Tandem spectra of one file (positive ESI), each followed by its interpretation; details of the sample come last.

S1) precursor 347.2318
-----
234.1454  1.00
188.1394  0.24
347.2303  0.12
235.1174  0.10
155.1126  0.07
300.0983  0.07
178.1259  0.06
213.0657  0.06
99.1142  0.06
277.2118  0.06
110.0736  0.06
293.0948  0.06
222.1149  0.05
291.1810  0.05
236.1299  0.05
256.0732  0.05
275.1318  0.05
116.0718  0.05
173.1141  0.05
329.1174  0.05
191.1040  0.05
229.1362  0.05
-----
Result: The ion is C20H31N2O3+. This scan alone may not settle the call. Much of the strong signal is not assigned to this ion. Elutes at 253 s.

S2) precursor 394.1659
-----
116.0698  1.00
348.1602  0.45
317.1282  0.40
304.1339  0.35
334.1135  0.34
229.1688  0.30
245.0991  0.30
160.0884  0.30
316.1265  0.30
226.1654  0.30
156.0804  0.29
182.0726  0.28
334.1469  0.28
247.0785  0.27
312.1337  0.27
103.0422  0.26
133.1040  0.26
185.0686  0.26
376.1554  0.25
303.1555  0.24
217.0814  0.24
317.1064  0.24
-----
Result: Precursor loses H2O to 376.1554, CH2O2 to 348.1602, C2H4O2 to 334.1469. Low-mass fragments fit 116.0698 C5H10NO2+. Ranked ion formulas (unconfirmed): C20H28NO5S+, score 0.35. Elutes at 254 s.

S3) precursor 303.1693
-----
159.0920  1.00 [C10H11N2+]
303.1706  0.64 [C17H23N2O3+ precursor]
205.0974  0.63 [C11H13N2O2+ loss of C6H10O]
188.0633  0.55
206.0917  0.52
116.0620  0.25
160.0975  0.25
243.1554  0.23
257.1292  0.17 [C15H17N2O2+ loss of C2H6O]
301.1039  0.15
285.1520  0.13
275.1398  0.11 [C15H19N2O3+ loss of C2H4]
243.8324  0.07
255.0992  0.07
258.9012  0.06
193.9156  0.05
258.1498  0.04 [C16H20NO2+ loss of CH3NO]
-----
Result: Ion C17H23N2O3+, likely [M+H]+ of C17H22N2O3; structure open. This scan alone may not settle the call. Estimated probability 0.87. Elutes at 255 s.
Chance of each structure for C17H22N2O3 [M+H]+: 3-(1H-indol-3-yl)-2-(4-methylpentanoylamino)propanoic acid, CC(C)CCC(=O)NC(Cc1c[nH]c2ccccc12)C(=O)O (in silico) 0.05; 2-(hexanoylamino)-3-(1H-indol-3-yl)propanoic acid, CCCCCC(=O)NC(Cc1c[nH]c2ccccc12)C(=O)O (in silico) 0.03; 3-(1H-indol-3-yl)-2-(3-methylpentanoylamino)propanoic acid, CCC(C)CC(=O)NC(Cc1c[nH]c2ccccc12)C(=O)O 0.03; other 0.89

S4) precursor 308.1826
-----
182.0803  1.00 [C9H12NO3+]
136.0743  0.47 [C8H10NO+]
165.0502  0.20
308.1798  0.19
263.1856  0.14
166.0610  0.13
278.2235  0.11
183.0875  0.10
290.1748  0.08 [C17H24NO3+ loss of H2O]
116.0521  0.07
262.1623  0.06
231.0642  0.06
269.1063  0.06
127.1160  0.06
116.0691  0.06 [C5H10NO2+]
137.0731  0.06
147.0379  0.05
245.1235  0.05
287.1224  0.05
123.0357  0.05
278.1115  0.05
99.0810  0.05 [C6H11O+]
-----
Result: Likely Tyr-C8:0, CCCCCCCC(=O)NC(Cc1ccc(O)cc1)C(=O)O or a close isomer (C17H25NO4, [M+H]+). Likely class: Carboxylic acids and derivatives. Estimated probability 0.75. Elutes at 256 s.
Chance of each structure for C17H25NO4 [M+H]+: Tyr-C8:0, CCCCCCCC(=O)NC(Cc1ccc(O)cc1)C(=O)O 0.43; other 0.57

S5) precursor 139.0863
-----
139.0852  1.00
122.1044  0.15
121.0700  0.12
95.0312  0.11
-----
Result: Ion formula probably C7H11N2O+. Elutes at 257 s.

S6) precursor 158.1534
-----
158.1538  1.00 [C9H20NO+ precursor]
102.0915  0.11 [C5H12NO+ loss of C4H8]
103.0952  0.07
-----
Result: Ion C9H20NO+, likely [M+H]+ of C9H19NO; structure open. Estimated probability 0.77. Elutes at 264 s.

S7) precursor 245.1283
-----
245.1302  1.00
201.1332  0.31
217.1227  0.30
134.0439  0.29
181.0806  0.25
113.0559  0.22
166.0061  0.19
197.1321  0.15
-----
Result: Ion formula probably C14H17N2O2+. This scan alone may not settle the call. Elutes at 274 s.

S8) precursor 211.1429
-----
211.1423  1.00 [C11H19N2O2+ precursor]
183.1490  0.04 [C10H19N2O+ loss of CO]
86.0961  0.02 [C5H12N+]
193.1447  0.02
99.9808  0.01
165.0903  0.01 [C10H13O2+ loss of CH6N2]
183.0355  0.01
91.8938  0.01
-----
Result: Ion C11H19N2O2+, likely [M+H]+ of C11H18N2O2; structure open. Likely class: Carboxylic acids and derivatives. Estimated probability 0.86. Elutes at 279 s.
Chance of each structure for C11H18N2O2 [M+H]+: Cyclo(proline-leucine), CC(C)CC1NC(=O)C2CCCN2C1=O 0.35; other 0.65

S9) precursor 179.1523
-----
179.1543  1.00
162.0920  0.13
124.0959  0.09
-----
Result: Ion formula probably C11H19N2+. This scan alone may not settle the call. Elutes at 282 s.

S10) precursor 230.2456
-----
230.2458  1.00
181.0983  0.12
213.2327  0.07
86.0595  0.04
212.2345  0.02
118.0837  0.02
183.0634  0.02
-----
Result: Ion formula probably C14H32NO+. This scan alone may not settle the call. Elutes at 283 s.

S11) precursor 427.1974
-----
280.1400  1.00
308.1363  0.47
188.1060  0.34 [C12H14NO+]
160.0842  0.29
86.0948  0.29 [C5H12N+]
148.0656  0.28
249.1270  0.26 [C18H17O+]
309.1469  0.24
365.2538  0.23
176.0868  0.22
183.1384  0.22 [C11H19O2+]
215.1146  0.22 [C8H15N4O3+]
185.0695  0.21 [C11H9N2O+]
253.0615  0.21
132.1005  0.21
115.8418  0.20
167.0651  0.20 [C4H11N2O5+]
187.1356  0.20
341.1363  0.20
400.2036  0.19
233.9387  0.19
287.1154  0.19
-----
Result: Ion C22H27N4O5+, likely [M+H]+ of C22H26N4O5; structure open. This scan alone may not settle the call. Estimated probability 0.73. Elutes at 286 s.
Chance of each structure for C22H26N4O5 [M+H]+: CC(C)CC(NC(=O)c1cc2c(cn1)[nH]c1ccccc12)C(=O)NC(C(=O)O)C(C)O 0.05; CCC(C)C(NC(=O)c1cc2c(cn1)[nH]c1ccccc12)C(=O)NC(C(=O)O)C(C)O 0.05; other 0.90

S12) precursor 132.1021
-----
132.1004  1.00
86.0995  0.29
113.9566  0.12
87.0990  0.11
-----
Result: The ion is C6H14NO2+. Elutes at 287 s.

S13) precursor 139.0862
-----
139.0859  1.00 [C7H11N2O+ precursor]
121.0766  0.52 [C7H9N2+ loss of H2O]
120.0464  0.26
109.0775  0.22 [C6H9N2+ loss of CH2O]
-----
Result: Ion formula probably C7H11N2O+. Estimated probability 0.82. Elutes at 290 s.

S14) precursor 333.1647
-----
220.1327  1.00
333.1684  0.35 [C17H26NaO5+ precursor]
174.1318  0.19
212.0993  0.17
289.1826  0.17
174.0847  0.16
138.9031  0.15
234.1412  0.14
159.0775  0.11 [C9H12NaO+]
201.0453  0.11
295.2249  0.11
331.2239  0.10
229.1171  0.10 [C13H18NaO2+]
259.0130  0.10
277.1035  0.10 [C13H18NaO5+ loss of C4H8]
331.1451  0.09
310.1276  0.09
221.1259  0.07
118.0755  0.03
194.0262  0.02
-----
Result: Ion formula probably C17H26NaO5+. This ion alone may not settle the call. Estimated probability 0.79. Elutes at 294 s.

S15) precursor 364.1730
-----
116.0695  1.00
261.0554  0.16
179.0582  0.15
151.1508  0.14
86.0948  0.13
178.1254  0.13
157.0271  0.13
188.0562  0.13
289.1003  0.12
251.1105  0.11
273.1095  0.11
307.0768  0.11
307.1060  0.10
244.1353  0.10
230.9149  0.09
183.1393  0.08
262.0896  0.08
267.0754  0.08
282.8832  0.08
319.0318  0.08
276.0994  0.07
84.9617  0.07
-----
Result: Precursor loses C3H9NO2 to 273.1095. Low-mass fragments fit 116.0695 C5H10NO2+, 86.0948 C5H12N+. Elutes at 296 s.

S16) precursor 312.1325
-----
312.1346  1.00 [C17H18N3O3+ precursor]
266.1263  0.71 [C16H16N3O+ loss of CH2O2]
185.0687  0.21 [C11H9N2O+]
167.0601  0.18 [C11H7N2+]
248.1148  0.13
213.0650  0.12 [C12H9N2O2+ loss of C5H9NO]
267.1299  0.11
186.0729  0.09
277.2135  0.05
168.0645  0.04
249.1204  0.03
135.0804  0.03
194.0519  0.03
141.0795  0.03
214.0702  0.02
120.0821  0.02
175.1405  0.02
215.1364  0.02
189.1142  0.02
137.0947  0.02
270.0884  0.02
294.2445  0.02
-----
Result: Ion C17H18N3O3+, likely [M+H]+ of C17H17N3O3; structure open. Estimated probability 0.90. Elutes at 296 s.
Chance of each structure for C17H17N3O3 [M+H]+: CC(C)C(NC(=O)c1nccc2c1[nH]c1ccccc12)C(=O)O (in silico) 0.09; CC(C)C(NC(=O)c1cc2c(cn1)[nH]c1ccccc12)C(=O)O 0.05; other 0.86

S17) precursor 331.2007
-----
205.0947  1.00 [C11H13N2O2+]
159.0876  0.51
331.2044  0.40 [C19H27N2O3+ precursor]
329.2097  0.31
188.0706  0.26 [C11H10NO2+]
189.1039  0.24 [C11H13N2O+]
229.9956  0.22
254.0686  0.21
268.1625  0.21
296.1832  0.20
227.1241  0.19
315.1185  0.19
174.1295  0.19 [C12H16N+]
291.1853  0.18
270.0171  0.17
278.2246  0.16
271.1006  0.14
270.0916  0.14
297.2303  0.14
241.1953  0.13 [C18H25+ loss of CH2N2O3]
309.3473  0.13
188.0341  0.10 [C10H6NO3+]
-----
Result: Likely Trp-C8:0, CCCCCCCC(=O)NC(Cc1c[nH]c2ccccc12)C(=O)O or a close isomer (C19H26N2O3, [M+H]+). Estimated probability 0.77. Elutes at 297 s.
Chance of each structure for C19H26N2O3 [M+H]+: Trp-C8:0, CCCCCCCC(=O)NC(Cc1c[nH]c2ccccc12)C(=O)O 0.36; 3-(1H-indol-3-yl)-2-(2-propylpentanoylamino)propanoic acid, CCCC(CCC)C(=O)NC(Cc1c[nH]c2ccccc12)C(=O)O 0.08; CCC(CC(=O)NC(Cc1c[nH]c2ccccc12)C(=O)O)C(C)C 0.06; other 0.50

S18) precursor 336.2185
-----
182.0800  1.00 [C9H12NO3+]
336.2150  0.29 [C19H30NO4+ precursor]
183.0890  0.16
165.0504  0.13
136.0746  0.10 [C8H10NO+]
290.2096  0.09 [C18H28NO2+ loss of CH2O2]
313.1602  0.07
290.1393  0.07
119.0493  0.06 [C8H7O+]
233.1533  0.05 [C15H21O2+]
171.1050  0.05
332.1197  0.05
189.1143  0.05
223.0635  0.05
302.1726  0.05 [C18H24NO3+ loss of CH6O]
319.0229  0.04
137.0796  0.04
153.9822  0.04
125.0735  0.04
182.0403  0.04
129.0568  0.04
245.1440  0.04
-----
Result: Likely C10:0 N-Acyl Tyrosine, CCCCCCCCCC(=O)NC(Cc1ccc(O)cc1)C(=O)O or a close isomer (C19H29NO4, [M+H]+). Likely class: Carboxylic acids and derivatives. Estimated probability 0.75. Elutes at 299 s.
Chance of each structure for C19H29NO4 [M+H]+: C10:0 N-Acyl Tyrosine, CCCCCCCCCC(=O)NC(Cc1ccc(O)cc1)C(=O)O 0.32; other 0.68

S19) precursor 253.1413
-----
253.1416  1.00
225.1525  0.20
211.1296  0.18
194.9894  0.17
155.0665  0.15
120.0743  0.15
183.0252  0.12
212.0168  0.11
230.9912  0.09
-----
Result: Ion formula probably C14H21O4+. This scan alone may not settle the call. Elutes at 302 s.

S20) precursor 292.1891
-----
166.0855  1.00 [C9H12NO2+]
120.0805  0.37 [C8H10N+]
292.1886  0.19 [C17H26NO3+ precursor]
167.0905  0.11
246.1883  0.07
121.0797  0.04
274.1774  0.03
246.1589  0.03
127.1073  0.02
103.0547  0.02
233.1197  0.02
275.1844  0.01
168.0850  0.01
125.0855  0.01
247.1881  0.01
-----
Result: Tentatively Phe-C8:0, CCCCCCCC(=O)NC(Cc1ccccc1)C(=O)O (C17H25NO3, [M+H]+). Likely class: Carboxylic acids and derivatives. Estimated probability 0.54. Elutes at 303 s.
Chance of each structure for C17H25NO3 [M+H]+: Phe-C8:0, CCCCCCCC(=O)NC(Cc1ccccc1)C(=O)O 0.54; other 0.46

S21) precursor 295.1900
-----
295.1920  1.00 [C17H27O4+ precursor]
221.1156  0.42 [C13H17O3+ loss of C4H10O]
239.1232  0.20
222.1184  0.10
101.0215  0.10 [C4H5O3+]
277.1847  0.09
193.1243  0.08 [C12H17O2+]
85.0256  0.05
175.1118  0.05 [C12H15O+]
203.1115  0.04
165.0094  0.04
240.1288  0.04
217.1539  0.04
267.1942  0.04 [C16H27O3+ loss of CO]
276.0982  0.04
196.1577  0.04
278.1879  0.03
83.0214  0.03
97.0972  0.03
239.0800  0.03
83.0896  0.03
119.0757  0.03
-----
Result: Ion C17H27O4+, likely [M+H]+ of C17H26O4; structure open. Estimated probability 0.78. Elutes at 308 s.

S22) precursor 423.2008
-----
280.1478  1.00
308.1405  0.85 [C18H18N3O2+]
185.0753  0.30
167.0564  0.22 [C6H7N4O2+]
191.1775  0.19
309.1363  0.19
281.1551  0.18 [C19H21O2+]
308.0974  0.16
213.0632  0.13
186.0751  0.11 [C8H12NO4+]
187.1445  0.11 [C9H19N2O2+]
313.2115  0.10
116.1174  0.10 [C5H14N3+]
280.0479  0.10
212.1427  0.09 [C15H18N+]
285.1026  0.09
131.0884  0.09
224.0733  0.09
262.1369  0.08
127.0364  0.08
222.0823  0.08
165.1674  0.08
-----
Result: Ion C23H27N4O4+, likely [M+H]+ of C23H26N4O4; structure open. Likely class: Carboxylic acids and derivatives. This scan alone may not settle the call. Estimated probability 0.89. Elutes at 309 s.
Chance of each structure for C23H26N4O4 [M+H]+: CCC(C)C(NC(=O)c1cc2c(cn1)[nH]c1ccccc12)C(=O)N1CCCC1C(=O)O 0.15; CC(C)CC(NC(=O)c1cc2c(cn1)[nH]c1ccccc12)C(=O)N1CCCC1C(=O)O 0.12; other 0.73

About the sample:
Organism: Staphylococcus epidermidis
Acquired on: maXis
Sample: medium: Tryptic Soy Broth; extract: methanol; setting: healthy human skin isolate; material: bacterial culture supernatant extract
Project: Staphylococcus healthy skin isolates
